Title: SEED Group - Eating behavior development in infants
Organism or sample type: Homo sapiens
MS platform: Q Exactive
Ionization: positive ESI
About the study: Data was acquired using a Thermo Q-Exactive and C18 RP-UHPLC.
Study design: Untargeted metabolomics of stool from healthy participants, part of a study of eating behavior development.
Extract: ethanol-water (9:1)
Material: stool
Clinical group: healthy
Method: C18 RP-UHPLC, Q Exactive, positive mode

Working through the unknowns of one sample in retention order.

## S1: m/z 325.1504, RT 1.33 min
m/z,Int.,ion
70.065,25.9,C4H8N+
72.081,38.1,C4H10N+
86.060,53.2,C4H8NO+
114.103,78.4,C5H12N3+
138.091,37.0,C8H12NO+
152.057,24.1,C7H8N2O2+•
154.134,35.8,C8H16N3+
155.129,38.7,C7H15N4+
168.066,30.6,C8H10NO3+
180.113,100.0,C9H14N3O+
225.123,27.0,C11H17N2O3+
252.109,25.9,C12H16N2O4+•
264.134,34.2,C13H18N3O3+ (loss of CH3NO2)
281.160,81.1,C13H21N4O3+ (loss of CO2)
Which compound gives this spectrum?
Best ion formula, uncertain: C14H21N4O5+. Confidence 0.60.

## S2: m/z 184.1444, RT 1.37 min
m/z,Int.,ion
56.965,3.2,
70.065,11.1,C4H8N+
84.960,24.6,
96.081,3.4,
102.970,5.3,
113.964,4.8,
124.076,5.0,C7H10NO+ (loss of C2H8N2)
137.079,7.2,
138.103,100.0,C7H12N3+ (loss of C2H6O)
139.106,3.0,
143.997,4.6,
162.007,4.8,
166.086,4.8,
184.144,72.9,precursor
Identity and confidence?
Best ion formula, uncertain: C9H18N3O+. Confidence 0.63.

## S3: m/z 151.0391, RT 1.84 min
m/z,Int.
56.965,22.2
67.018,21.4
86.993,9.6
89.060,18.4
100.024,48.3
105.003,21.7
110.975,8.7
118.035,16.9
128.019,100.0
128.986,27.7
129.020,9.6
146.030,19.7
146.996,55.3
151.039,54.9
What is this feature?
Ion formula C8H7O3+; adduct and structure open. May be an in-source fragment. Much of the strong signal is not assigned to this ion.

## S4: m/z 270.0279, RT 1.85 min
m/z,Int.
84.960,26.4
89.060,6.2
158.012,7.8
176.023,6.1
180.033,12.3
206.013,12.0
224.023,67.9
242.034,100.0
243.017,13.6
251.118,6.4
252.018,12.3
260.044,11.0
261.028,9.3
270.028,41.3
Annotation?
Mass differences fit H2O to 252.018, HCN to 243.017, CO to 242.034, CH2O2 to 224.023. Ranked ion formulas (unconfirmed): C7H12NO8S+ 0.60; C7H14NO6P2+ 0.09. Top candidate: [M+H]+ of C7H11NO8S. Under C7H12NO8S+: fragments: 252.018 C7H10NO7S+, 243.017 C6H11O8S+, 242.034 C6H12NO7S+, 224.023 C6H10NO6S+, 206.013 C6H8NO5S+, 180.033 C5H10NO4S+, 158.012 C2H8NO5S+, 89.060 C4H9O2+. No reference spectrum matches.

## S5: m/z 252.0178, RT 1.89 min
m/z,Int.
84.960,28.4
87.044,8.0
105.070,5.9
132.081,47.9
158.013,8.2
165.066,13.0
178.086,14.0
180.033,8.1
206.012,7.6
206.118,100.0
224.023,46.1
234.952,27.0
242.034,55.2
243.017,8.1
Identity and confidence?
Mass differences fit CO to 224.023. Fragments with one fitting formula: 87.044 C4H7O2+. Formula: undetermined. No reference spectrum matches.

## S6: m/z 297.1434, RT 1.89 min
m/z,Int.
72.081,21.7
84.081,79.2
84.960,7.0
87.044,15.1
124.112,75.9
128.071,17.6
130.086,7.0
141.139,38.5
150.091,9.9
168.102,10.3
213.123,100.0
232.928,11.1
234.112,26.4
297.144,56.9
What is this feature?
Mass differences fit C5H7NO3 to 168.102. Fragments with one fitting formula: 150.091 C9H12NO+, 141.139 C8H17N2+, 130.086 C6H12NO2+, 128.071 C6H10NO2+, 124.112 C8H14N+, 87.044 C4H7O2+, 84.081 C5H10N+, 72.081 C4H10N+. Possible markers: 84.081 (lysine or pipecolate immonium). Ranked ion formulas (unconfirmed): C14H21N2O5+ 0.17. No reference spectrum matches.

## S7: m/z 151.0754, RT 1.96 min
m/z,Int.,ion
56.965,4.6,
86.993,2.8,
89.060,5.9,
100.024,15.5,
105.003,7.4,
110.009,2.7,
118.035,5.8,
122.019,2.8,
123.044,100.0,C7H7O2+ (loss of C2H4)
124.047,4.2,
128.019,31.5,
129.020,3.6,
146.030,5.9,
151.075,20.3,precursor
What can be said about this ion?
Best ion formula, uncertain: C9H11O2+. Another ion of the same compound would help confirm this. Confidence 0.77.

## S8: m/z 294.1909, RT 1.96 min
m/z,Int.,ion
55.055,12.9,C4H7+
86.097,100.0,C5H12N+
96.044,9.1,C5H6NO+
99.044,37.5,C5H7O2+
101.060,21.4,C5H9O2+
136.076,84.8,C8H10NO+
195.113,49.4,
231.123,15.0,C11H19O5+ (loss of C2H9NO)
243.018,24.5,
248.941,13.5,
254.069,9.8,
257.967,10.6,
261.028,16.6,
272.079,17.4,
Best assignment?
Best ion formula, uncertain: C13H28NO6+. Another ion of the same compound would help confirm this. Confidence 0.82.

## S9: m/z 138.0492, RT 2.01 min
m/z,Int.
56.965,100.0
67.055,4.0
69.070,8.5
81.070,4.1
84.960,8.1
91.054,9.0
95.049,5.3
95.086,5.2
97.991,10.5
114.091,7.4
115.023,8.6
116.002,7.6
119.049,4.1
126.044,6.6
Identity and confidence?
Fragments with one fitting formula: 91.054 C7H7+. Formula: undetermined. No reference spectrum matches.

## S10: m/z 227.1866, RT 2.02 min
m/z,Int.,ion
70.065,100.0,C4H8N+
96.044,6.5,C5H6NO+
112.087,69.8,C5H10N3+
142.050,16.1,
143.053,12.9,
151.039,6.7,
152.042,7.8,
161.065,10.1,
169.050,6.9,
170.053,10.0,
180.065,6.9,
181.069,12.4,
182.092,5.5,
227.187,17.5,precursor
What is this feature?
Best ion formula, uncertain: C11H23N4O+. Another ion of the same compound would help confirm this. Confidence 0.88.

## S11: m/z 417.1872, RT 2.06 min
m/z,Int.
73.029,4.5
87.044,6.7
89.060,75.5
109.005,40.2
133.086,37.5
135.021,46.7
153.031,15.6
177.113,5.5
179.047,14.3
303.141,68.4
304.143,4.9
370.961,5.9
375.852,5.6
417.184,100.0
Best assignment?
Fragments with one fitting formula: 89.060 C4H9O2+, 87.044 C4H7O2+, 73.029 C3H5O2+. Possible markers: 89.060 (polyethylene glycol unit). Ranked ion formulas (unconfirmed): C21H30NaO7+ 0.14. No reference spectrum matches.

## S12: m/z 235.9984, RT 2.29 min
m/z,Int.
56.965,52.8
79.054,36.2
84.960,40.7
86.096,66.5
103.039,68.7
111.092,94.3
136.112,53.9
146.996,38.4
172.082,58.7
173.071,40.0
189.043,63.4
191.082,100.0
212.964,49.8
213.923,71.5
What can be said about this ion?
Reads as inorganic or metal-containing ion. This scan alone may not settle the call. Confidence 0.78.

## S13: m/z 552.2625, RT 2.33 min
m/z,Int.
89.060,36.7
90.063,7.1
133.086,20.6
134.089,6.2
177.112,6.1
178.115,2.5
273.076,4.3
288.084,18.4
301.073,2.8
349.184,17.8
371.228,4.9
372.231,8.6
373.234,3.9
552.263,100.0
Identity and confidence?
Mass differences fit C8H13NO5 to 349.184. Fragments with one fitting formula: 89.060 C4H9O2+. Possible markers: 89.060 (polyethylene glycol unit). Formula: undetermined. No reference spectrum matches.

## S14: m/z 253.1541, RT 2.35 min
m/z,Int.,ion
56.965,7.5,
84.081,28.2,C5H10N+
84.960,9.6,
86.097,17.7,C5H12N+
91.054,51.4,C7H7+
121.028,8.1,C7H5O2+
152.107,37.8,C9H14NO+
169.134,100.0,C9H17N2O+ (loss of C4H4O2)
185.048,8.5,
208.097,9.9,C11H14NO3+ (loss of C2H7N)
228.015,7.3,
229.039,10.0,
234.952,13.6,
235.147,8.4,
Identity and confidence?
Best ion formula, uncertain: C13H21N2O3+. Confidence 0.57.

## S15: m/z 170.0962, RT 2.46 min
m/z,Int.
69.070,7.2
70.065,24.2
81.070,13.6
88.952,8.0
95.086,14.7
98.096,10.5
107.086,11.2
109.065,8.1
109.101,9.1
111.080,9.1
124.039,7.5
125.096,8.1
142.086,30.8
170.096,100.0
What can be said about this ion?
Best ion formula, uncertain: C12H12N+.

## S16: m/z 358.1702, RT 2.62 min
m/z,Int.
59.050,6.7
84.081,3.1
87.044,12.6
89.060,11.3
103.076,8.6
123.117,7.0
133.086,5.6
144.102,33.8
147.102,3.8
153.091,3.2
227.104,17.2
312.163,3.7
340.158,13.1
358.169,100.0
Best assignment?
Fragments with one fitting formula: 147.102 C7H15O3+, 144.102 C7H14NO2+, 123.117 C9H15+, 103.076 C5H11O2+, 89.060 C4H9O2+, 87.044 C4H7O2+, 84.081 C5H10N+, 59.050 C3H7O+. Possible markers: 89.060 (polyethylene glycol unit). Formula: undetermined. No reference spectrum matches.

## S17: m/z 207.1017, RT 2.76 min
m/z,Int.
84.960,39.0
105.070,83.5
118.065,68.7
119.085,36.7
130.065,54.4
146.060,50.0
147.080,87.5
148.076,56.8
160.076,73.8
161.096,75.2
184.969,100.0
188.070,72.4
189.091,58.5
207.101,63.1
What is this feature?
Ion formula C12H15O3+; adduct and structure open.

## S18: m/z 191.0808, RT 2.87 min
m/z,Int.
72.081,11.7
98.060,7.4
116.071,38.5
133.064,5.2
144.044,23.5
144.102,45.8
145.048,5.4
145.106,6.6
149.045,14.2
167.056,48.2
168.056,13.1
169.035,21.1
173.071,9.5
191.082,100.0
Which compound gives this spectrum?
Best ion formula, uncertain: C10H11N2O2+. May be an in-source fragment.

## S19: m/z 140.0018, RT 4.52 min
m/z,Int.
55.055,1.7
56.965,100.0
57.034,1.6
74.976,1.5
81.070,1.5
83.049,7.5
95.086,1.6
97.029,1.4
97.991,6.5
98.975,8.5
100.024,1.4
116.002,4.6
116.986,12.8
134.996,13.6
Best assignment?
Best ion formula, uncertain: C2H6NO4S+. This spectrum alone may not be enough to confirm it. Much of the strong signal is not assigned to this ion.

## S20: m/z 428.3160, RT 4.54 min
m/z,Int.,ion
67.055,3.3,C5H7+
81.070,4.4,C6H9+
89.060,3.6,
95.086,2.7,C7H11+
100.076,4.0,C5H10NO+
109.101,3.4,C8H13+
128.071,20.9,C6H10NO2+
139.036,4.2,
147.117,4.0,C11H15+
161.133,3.2,C12H17+
271.205,3.4,C19H27O+
367.172,4.5,
368.175,3.8,
428.316,100.0,precursor
Which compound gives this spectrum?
C27H42NO3+; most likely C27H41NO3 as [M+H]+. No structure assigned. Confidence 0.72.

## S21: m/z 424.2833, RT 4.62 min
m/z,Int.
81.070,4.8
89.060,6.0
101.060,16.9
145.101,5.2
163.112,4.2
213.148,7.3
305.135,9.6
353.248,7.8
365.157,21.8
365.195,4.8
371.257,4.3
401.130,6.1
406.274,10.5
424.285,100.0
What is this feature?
Mass differences fit H2O to 406.274. Fragments with one fitting formula: 163.112 C11H15O+, 145.101 C11H13+, 101.060 C5H9O2+, 89.060 C4H9O2+, 81.070 C6H9+. Possible markers: 89.060 (polyethylene glycol unit). Formula: undetermined. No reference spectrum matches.

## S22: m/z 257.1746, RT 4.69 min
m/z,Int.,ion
67.055,5.2,C5H7+
81.070,7.5,C6H9+
93.070,86.2,C7H9+
95.049,6.0,C6H7O+
95.085,8.3,C7H11+
107.086,4.6,C8H11+
109.101,17.9,C8H13+
133.101,6.5,
151.112,11.9,C10H15O+
170.190,7.2,
196.141,9.6,
234.952,100.0,
246.137,4.9,
252.962,6.3,
Annotation?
Best ion formula, uncertain: C14H25O4+. Confidence 0.59.
Ranked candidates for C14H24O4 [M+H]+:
- CC1CCCCC12OOC1(CCCCC1C)OO2 (33%)
- something else (67%)

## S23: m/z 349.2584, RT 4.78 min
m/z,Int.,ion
57.034,100.0,C3H5O+
59.050,29.7,C3H7O+
81.070,14.6,C6H9+
83.049,15.2,C5H7O+
93.070,9.1,C7H9+
95.086,8.5,C7H11+
99.080,13.8,C6H11O+
115.075,12.5,C6H11O2+
151.112,34.6,C10H15O+
152.115,7.4,
157.122,17.5,C9H17O2+
169.122,7.3,C10H17O2+
211.133,18.5,
225.185,27.4,
Annotation?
Best ion formula, uncertain: C18H37O6+. Confidence 0.81.
Ranked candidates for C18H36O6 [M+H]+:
- C=CCOCC(C)OCC(C)OCC(C)OCC(C)OCC(C)O (20%)
- C=CCOC(C)COC(C)COC(C)COC(C)COC(C)CO (15%)
- C=CCOCCCOCCCOCCCOCCCOCC(C)O (8%)
- something else (57%)

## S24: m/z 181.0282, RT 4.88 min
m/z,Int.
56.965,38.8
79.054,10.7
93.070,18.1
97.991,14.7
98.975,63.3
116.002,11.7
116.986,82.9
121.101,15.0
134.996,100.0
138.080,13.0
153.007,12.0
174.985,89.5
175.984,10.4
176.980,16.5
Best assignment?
Formula: undetermined. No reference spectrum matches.

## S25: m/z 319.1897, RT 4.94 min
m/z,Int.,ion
79.054,18.1,C6H7+
81.070,30.6,C6H9+
93.070,49.0,C7H9+
95.086,21.9,C7H11+
107.086,18.9,C8H11+
121.101,78.0,C9H13+
123.117,24.6,C9H15+
137.046,32.4,
147.117,34.3,C11H15+
165.091,68.8,C10H13O2+
165.127,26.7,C11H17O+
177.127,46.4,C12H17O+
259.130,100.0,
319.188,17.7,precursor
Best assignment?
Ion formula C19H27O4+; adduct and structure open. Confidence 0.98.

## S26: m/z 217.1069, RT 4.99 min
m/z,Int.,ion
55.055,8.3,C4H7+
57.070,6.4,C4H9+
67.055,28.6,C5H7+
69.070,25.3,C5H9+
71.049,7.3,C4H7O+
79.054,100.0,C6H7+
97.065,82.5,C6H9O+
97.101,5.7,C7H13+
115.075,16.1,C6H11O2+
116.986,5.7,
134.997,5.6,
169.035,5.8,
175.097,7.3,C8H15O4+ (loss of C2H2O)
217.105,35.7,precursor
Best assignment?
Best ion formula, uncertain: C10H17O5+. This spectrum alone may not be enough to confirm it. Confidence 0.64.

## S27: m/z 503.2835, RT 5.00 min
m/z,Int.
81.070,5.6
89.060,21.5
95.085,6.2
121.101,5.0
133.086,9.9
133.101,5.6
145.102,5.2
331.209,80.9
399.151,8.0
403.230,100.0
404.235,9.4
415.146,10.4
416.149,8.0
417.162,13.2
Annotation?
Fragments with one fitting formula: 145.102 C11H13+, 95.085 C7H11+, 89.060 C4H9O2+, 81.070 C6H9+. Possible markers: 89.060 (polyethylene glycol unit). Formula: undetermined. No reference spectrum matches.

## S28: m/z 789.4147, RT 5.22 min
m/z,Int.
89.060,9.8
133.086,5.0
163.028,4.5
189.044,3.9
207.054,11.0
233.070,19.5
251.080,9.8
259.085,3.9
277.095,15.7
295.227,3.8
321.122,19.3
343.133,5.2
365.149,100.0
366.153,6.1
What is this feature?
Fragments with one fitting formula: 89.060 C4H9O2+. Formula: undetermined. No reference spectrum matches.

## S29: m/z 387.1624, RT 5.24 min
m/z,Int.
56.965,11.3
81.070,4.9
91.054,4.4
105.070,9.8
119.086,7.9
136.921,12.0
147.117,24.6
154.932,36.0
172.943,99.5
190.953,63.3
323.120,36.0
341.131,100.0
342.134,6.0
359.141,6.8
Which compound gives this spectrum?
Fragments with one fitting formula: 147.117 C11H15+, 119.086 C9H11+, 105.070 C8H9+. Formula: undetermined. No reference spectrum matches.
